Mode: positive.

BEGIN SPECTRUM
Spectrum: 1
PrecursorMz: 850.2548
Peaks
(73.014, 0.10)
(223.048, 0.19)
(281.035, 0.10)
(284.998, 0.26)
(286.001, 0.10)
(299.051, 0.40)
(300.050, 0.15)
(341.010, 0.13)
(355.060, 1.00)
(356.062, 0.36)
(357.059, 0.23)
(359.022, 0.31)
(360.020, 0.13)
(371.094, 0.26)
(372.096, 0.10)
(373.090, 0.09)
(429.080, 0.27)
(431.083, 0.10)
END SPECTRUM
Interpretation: Ion formula probably C42H44NO18+. Another ion of the same compound would help confirm this. Estimated probability 0.78. tR 7.7 min.
Peaks: 431.083 = C17H19O13+; 360.020 = C12H10NO12+; 300.050 = C15H10NO6+; 281.035 = C5H13O13+; 223.048 = C10H9NO5+•

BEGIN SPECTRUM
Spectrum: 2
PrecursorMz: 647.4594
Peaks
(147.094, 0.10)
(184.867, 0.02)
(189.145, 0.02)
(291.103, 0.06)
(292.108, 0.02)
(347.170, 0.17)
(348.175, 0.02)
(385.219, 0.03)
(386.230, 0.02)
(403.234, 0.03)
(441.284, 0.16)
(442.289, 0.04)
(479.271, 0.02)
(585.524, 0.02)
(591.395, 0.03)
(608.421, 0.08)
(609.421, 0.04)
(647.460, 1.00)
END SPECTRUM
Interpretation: Ion formula probably C42H64O3P+. The call may need more than this one scan. tR 7.9 min.

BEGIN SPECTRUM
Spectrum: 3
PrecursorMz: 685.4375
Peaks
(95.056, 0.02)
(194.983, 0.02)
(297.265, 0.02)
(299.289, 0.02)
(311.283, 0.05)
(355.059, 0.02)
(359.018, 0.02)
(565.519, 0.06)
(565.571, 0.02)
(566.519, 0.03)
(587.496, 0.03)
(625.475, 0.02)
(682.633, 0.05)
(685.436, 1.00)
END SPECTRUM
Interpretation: Composition C42H63NaO4P+; not identified further. Another ion of the same compound would help confirm this. tR 7.0 min.

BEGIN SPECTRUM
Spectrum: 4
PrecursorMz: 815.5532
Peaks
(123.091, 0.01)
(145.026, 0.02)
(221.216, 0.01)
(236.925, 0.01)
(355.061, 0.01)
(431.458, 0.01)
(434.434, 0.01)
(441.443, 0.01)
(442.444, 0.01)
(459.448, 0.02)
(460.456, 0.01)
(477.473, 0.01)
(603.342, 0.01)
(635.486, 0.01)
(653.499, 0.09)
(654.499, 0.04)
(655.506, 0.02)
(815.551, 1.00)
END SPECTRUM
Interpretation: Losses from the precursor: C6H10O5 to 653.499. Small ions: 123.091 C7H11N2+. tR 7.2 min.

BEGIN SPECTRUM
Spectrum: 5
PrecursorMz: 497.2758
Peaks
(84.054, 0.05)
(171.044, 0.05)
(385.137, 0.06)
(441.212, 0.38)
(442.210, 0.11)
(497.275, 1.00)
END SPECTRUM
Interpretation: Ion formula probably C27H37N4O5+. This scan alone may not settle the call. tR 5.8 min.

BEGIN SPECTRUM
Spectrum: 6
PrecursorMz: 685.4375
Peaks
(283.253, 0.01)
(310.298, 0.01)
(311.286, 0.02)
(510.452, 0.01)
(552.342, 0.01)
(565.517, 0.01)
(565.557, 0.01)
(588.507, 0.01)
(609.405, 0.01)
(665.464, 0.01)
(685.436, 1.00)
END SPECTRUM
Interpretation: Ion formula probably C37H67O7P2+. This scan alone may not settle the call. tR 7.3 min.

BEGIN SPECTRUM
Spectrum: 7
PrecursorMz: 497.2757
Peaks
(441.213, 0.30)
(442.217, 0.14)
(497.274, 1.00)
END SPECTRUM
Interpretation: Ion formula probably C27H37N4O5+. This scan alone may not settle the call. Estimated probability 0.69. tR 5.9 min.
Peaks: 497.274 = C27H37N4O5+ (precursor); 441.213 = C23H29N4O5+ (loss of C4H8)

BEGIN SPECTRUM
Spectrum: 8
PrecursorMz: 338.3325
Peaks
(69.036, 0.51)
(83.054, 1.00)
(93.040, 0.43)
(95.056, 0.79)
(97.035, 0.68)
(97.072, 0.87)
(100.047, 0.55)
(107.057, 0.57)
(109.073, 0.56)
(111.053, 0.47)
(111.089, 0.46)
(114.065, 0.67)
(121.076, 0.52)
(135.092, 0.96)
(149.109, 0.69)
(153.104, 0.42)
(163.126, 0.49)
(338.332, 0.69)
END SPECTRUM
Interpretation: Small ions: 121.076 C7H9N2+. tR 6.8 min.

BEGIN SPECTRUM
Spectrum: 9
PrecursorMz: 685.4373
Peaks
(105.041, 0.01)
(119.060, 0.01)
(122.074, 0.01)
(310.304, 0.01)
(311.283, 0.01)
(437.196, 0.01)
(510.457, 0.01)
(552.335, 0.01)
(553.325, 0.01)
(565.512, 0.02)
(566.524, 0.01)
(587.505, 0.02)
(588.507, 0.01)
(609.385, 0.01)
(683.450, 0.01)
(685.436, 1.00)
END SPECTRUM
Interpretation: Composition C42H63NaO4P+; not identified further. Another ion of the same compound would help confirm this. tR 7.4 min.

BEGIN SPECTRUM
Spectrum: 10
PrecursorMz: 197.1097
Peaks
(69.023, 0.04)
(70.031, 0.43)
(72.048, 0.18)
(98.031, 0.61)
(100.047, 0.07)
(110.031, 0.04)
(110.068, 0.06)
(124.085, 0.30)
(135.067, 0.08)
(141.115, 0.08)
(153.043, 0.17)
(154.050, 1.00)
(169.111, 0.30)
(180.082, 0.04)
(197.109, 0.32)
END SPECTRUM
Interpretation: Unassigned. tR 5.9 min.

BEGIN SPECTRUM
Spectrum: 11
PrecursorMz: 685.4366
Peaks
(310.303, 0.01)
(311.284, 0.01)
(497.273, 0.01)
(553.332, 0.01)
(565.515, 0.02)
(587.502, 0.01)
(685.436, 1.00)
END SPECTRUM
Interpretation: Composition C42H63NaO4P+; not identified further. Another ion of the same compound would help confirm this. tR 7.3 min.

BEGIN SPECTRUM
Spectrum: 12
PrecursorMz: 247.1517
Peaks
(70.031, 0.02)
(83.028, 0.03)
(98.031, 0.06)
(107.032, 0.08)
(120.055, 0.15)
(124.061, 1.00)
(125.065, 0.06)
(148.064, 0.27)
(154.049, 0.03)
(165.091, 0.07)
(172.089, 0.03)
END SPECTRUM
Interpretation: No annotation. tR 7.4 min.

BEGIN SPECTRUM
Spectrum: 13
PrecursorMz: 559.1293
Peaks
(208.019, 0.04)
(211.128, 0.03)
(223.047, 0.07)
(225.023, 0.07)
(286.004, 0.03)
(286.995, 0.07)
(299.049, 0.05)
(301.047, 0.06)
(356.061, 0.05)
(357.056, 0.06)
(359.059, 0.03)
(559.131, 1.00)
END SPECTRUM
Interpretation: Ion formula probably C26H25ClN6NaO3S+. This scan alone may not settle the call. Estimated probability 0.69. tR 6.2 min.
Structure candidates for C26H25ClN6O3S [M+Na]+, most likely first: N#CCCN(C1CCCC1)S(=O)(=O)c1ccc(Nc2ncc3c(n2)-c2ccc(Cl)cc2NC(=O)C3)cc1, p=0.08; [C-]#[N+]CCN(C1CCCC1)S(=O)(=O)c1ccc(Nc2ncc3c(n2)-c2ccc(Cl)cc2NC(=O)C3)cc1, p=0.03; not listed, p=0.89
Peaks: 559.131 = C26H25ClN6NaO3S+ (precursor); 211.128 = C6H16N6NaO+

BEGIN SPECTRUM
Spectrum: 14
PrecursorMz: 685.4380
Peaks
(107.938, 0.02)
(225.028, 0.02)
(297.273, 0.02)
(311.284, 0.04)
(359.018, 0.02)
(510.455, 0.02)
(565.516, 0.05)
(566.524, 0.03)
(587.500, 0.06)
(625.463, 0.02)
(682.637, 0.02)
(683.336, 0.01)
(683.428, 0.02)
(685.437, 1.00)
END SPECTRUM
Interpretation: Ion formula probably C37H67O7P2+. This scan alone may not settle the call. tR 7.0 min.

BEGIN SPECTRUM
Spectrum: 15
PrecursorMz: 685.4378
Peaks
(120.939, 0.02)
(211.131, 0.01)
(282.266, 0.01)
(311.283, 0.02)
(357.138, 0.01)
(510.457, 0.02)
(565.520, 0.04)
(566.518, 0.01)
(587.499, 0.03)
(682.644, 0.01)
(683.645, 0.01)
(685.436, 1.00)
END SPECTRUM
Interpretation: Ion formula probably C37H67O7P2+. This scan alone may not settle the call. tR 7.1 min.

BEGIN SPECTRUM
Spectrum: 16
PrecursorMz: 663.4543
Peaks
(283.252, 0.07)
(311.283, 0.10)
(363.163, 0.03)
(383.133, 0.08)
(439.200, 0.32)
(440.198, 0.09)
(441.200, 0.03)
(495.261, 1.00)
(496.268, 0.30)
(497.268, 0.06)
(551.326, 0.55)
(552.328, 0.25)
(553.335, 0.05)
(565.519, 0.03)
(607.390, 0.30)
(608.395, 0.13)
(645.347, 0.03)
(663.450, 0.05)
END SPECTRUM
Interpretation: Composition C42H64O4P+; not identified further. This scan alone may not settle the call. tR 7.4 min.

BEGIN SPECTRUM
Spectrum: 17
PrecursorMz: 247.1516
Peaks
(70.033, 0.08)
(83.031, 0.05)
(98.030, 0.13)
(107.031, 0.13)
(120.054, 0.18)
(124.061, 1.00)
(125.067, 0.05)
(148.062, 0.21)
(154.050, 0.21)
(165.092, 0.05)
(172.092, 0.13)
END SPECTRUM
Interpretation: No annotation. tR 6.2 min.

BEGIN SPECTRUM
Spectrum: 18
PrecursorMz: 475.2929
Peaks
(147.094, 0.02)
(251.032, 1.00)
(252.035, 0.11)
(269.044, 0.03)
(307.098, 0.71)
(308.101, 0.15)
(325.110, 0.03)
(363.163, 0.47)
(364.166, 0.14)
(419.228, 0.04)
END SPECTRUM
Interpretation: Ion formula probably C26H35N8O+. Another ion of the same compound would help confirm this. Some main peaks are unassigned, so the spectrum may be mixed. tR 5.7 min.

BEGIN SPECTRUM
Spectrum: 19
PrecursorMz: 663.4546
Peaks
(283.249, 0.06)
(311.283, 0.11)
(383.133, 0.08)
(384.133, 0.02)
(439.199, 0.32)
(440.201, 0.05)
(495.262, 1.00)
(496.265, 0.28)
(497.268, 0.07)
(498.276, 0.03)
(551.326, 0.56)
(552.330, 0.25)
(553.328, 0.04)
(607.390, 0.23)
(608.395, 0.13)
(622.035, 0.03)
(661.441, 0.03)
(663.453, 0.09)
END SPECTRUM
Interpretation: Composition C42H64O4P+; not identified further. This scan alone may not settle the call. tR 7.4 min.

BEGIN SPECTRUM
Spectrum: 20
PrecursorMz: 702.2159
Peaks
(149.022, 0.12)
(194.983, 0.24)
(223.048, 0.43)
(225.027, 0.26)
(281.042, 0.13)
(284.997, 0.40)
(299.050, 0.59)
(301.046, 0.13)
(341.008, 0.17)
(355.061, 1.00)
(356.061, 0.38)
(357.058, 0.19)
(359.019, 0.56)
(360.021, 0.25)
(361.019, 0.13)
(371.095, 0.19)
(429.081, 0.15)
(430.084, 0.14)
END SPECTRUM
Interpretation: Tentative formulas, best first: C33H40N3O10S2+ 0.14. tR 6.9 min.

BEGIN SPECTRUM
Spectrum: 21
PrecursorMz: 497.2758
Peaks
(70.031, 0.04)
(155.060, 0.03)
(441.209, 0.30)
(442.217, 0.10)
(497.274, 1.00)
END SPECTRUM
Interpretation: Ion formula probably C27H37N4O5+. This scan alone may not settle the call. tR 5.8 min.

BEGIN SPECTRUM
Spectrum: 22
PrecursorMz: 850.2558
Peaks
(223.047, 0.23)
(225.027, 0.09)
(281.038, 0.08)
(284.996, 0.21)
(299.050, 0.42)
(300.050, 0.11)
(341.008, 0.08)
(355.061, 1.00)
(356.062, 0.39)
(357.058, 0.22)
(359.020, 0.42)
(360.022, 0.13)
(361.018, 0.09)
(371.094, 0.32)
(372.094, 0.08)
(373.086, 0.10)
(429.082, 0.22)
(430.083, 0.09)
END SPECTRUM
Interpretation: Ion formula probably C42H44NO18+. Another ion of the same compound would help confirm this. Estimated probability 0.78. tR 7.6 min.
Peaks: 429.082 = C21H17O10+; 361.018 = C16H9O10+; 300.050 = C15H10NO6+; 284.996 = C6H7NO12+•; 223.047 = C10H9NO5+•

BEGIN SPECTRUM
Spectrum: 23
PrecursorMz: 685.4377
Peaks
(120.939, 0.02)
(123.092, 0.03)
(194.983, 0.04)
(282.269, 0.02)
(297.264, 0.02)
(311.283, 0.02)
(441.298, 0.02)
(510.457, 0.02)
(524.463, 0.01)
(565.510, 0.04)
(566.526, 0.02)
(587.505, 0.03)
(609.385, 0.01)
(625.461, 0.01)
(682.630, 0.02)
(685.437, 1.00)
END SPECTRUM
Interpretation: Ion formula probably C37H67O7P2+. This scan alone may not settle the call. tR 7.1 min.

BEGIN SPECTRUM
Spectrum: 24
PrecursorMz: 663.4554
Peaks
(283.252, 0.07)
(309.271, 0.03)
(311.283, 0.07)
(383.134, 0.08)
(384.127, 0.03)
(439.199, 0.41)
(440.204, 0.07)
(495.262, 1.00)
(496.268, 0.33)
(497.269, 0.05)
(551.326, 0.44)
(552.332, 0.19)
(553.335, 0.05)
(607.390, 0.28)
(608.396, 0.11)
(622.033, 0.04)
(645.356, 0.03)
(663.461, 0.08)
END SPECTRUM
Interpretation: Composition C42H64O4P+; not identified further. This scan alone may not settle the call. tR 7.3 min.

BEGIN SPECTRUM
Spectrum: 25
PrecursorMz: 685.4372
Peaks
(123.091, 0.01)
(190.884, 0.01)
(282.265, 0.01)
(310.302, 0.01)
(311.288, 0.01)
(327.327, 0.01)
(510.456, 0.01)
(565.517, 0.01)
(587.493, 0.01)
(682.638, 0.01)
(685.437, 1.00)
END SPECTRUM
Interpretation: Ion formula probably C37H67O7P2+. This scan alone may not settle the call. tR 7.3 min.

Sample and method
Species named by the depositors: Skin microbe isolates
Acquired on: impact HD
Setting: human skin isolate
Medium: TSB
Extract: SPE HLB, 100% MeOH elution
Material: culture extract of skin isolate
Data set: Human Skin Microbiome Isolates
